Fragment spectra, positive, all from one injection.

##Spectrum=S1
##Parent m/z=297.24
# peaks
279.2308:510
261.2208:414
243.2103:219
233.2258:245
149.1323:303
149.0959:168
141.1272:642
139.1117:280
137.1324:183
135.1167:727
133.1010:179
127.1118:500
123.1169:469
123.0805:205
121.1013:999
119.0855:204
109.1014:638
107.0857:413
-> No confident match or formula. Observed at 5.0 min.

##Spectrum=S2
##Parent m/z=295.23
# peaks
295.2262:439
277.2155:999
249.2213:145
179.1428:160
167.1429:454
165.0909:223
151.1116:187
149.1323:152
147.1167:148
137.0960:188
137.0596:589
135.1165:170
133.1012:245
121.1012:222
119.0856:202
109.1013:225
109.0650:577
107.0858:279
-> Not annotated. Observed at 5.0 min.

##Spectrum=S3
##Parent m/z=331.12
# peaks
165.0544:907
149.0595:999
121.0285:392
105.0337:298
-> No confident match or formula. Observed at 5.0 min.

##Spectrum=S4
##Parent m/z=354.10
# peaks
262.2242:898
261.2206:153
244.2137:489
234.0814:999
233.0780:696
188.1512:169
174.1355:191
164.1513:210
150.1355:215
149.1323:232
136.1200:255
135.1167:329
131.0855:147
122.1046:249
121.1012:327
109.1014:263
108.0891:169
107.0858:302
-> Small ions: 149.1323 C11H17+, 135.1167 C10H15+, 131.0855 C10H11+, 109.1014 C8H13+, 107.0858 C8H11+. Observed at 5.0 min.

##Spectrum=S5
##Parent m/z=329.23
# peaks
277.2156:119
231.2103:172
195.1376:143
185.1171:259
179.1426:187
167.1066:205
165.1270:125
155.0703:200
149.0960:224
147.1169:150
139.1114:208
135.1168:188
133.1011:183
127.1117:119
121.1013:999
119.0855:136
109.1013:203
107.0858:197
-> Small ions: 147.1169 C11H15+, 135.1168 C10H15+, 133.1011 C10H13+, 119.0855 C9H11+, 109.1013 C8H13+, 107.0858 C8H11+. Observed at 5.0 min.

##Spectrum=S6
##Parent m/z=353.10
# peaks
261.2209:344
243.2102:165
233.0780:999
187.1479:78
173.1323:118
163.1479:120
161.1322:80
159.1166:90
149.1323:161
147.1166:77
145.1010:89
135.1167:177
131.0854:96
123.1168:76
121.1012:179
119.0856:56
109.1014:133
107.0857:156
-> Small ions: 159.1166 C12H15+, 149.1323 C11H17+, 147.1166 C11H15+, 145.1010 C11H13+, 135.1167 C10H15+, 131.0854 C10H11+, 109.1014 C8H13+, 107.0857 C8H11+. Observed at 5.0 min.

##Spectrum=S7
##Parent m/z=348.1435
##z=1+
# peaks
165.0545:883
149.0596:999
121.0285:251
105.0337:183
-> Unknown. Observed at 5.0 min.

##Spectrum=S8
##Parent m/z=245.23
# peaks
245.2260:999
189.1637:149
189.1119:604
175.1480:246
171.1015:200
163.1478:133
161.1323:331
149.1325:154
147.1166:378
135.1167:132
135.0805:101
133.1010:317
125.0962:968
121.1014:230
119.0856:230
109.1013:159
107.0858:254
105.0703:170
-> Unknown. Observed at 5.0 min.

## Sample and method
The study covers: Homo sapiens, Felis catus
Instrument: qExactive
Extract: 70% methanol swab extract
Method: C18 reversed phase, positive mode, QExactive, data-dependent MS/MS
Study: Fermentation Festival Samples GNPS
MassIVE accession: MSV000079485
